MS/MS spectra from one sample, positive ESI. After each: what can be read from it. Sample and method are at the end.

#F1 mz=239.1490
55.0550 10 C4H7+
57.0704 14 C4H9+
67.0546 9 C5H7+
69.0704 34 C5H9+
71.0861 9 C5H11+
81.0704 15 C6H9+
83.0855 13 C6H11+
89.0601 100 C4H9O2+
93.0702 12 C7H9+
95.0857 16 C7H11+
97.0763 9
97.1012 11 C7H13+
107.0863 8 C8H11+
112.0870 9
133.0857 40 C6H13O3+
151.0960 8 C6H15O4+ (C4H8O2 lost)
158.1529 10
195.1235 12 C8H19O5+ (C2H4O lost)
198.0085 11
215.9951 30
216.0198 11
218.0344 9
C10H23O6+; most likely C10H22O6 as [M+H]+. No structure assigned. (p = 0.80). Retention 4.9 min.
Ranked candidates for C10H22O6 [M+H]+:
  42% pentaethylene glycol, OCCOCCOCCOCCOCCO
  58% none of these

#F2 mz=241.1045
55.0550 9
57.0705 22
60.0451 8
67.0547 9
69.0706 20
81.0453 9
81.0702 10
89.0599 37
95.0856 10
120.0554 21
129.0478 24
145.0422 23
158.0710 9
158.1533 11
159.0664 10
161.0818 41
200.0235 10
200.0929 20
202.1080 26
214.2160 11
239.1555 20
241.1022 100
Fragments with one fitting formula: 158.0710 C9H8N3+, 120.0554 C6H6N3+, 95.0856 C7H11+, 89.0599 C4H9O2+, 81.0702 C6H9+, 69.0706 C5H9+, 67.0547 C5H7+, 60.0451 C2H6NO+, 57.0705 C4H9+, 55.0550 C4H7+. Retention 4.9 min.

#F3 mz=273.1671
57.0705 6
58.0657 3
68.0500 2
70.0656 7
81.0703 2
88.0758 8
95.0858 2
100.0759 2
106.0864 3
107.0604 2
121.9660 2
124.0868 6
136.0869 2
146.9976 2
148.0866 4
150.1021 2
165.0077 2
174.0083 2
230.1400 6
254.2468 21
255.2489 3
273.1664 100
Fragments with one fitting formula: 150.1021 C8H12N3+, 148.0866 C8H10N3+, 136.0869 C7H10N3+, 124.0868 C6H10N3+, 107.0604 C6H7N2+, 106.0864 C4H12NO2+, 100.0759 C5H10NO+, 95.0858 C7H11+, 88.0758 C4H10NO+, 81.0703 C6H9+, 70.0656 C4H8N+, 68.0500 C4H6N+, 58.0657 C3H8N+, 57.0705 C4H9+. Retention 4.9 min.

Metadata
Instrument: Q Exactive Plus
Run type: pooled QC
Method: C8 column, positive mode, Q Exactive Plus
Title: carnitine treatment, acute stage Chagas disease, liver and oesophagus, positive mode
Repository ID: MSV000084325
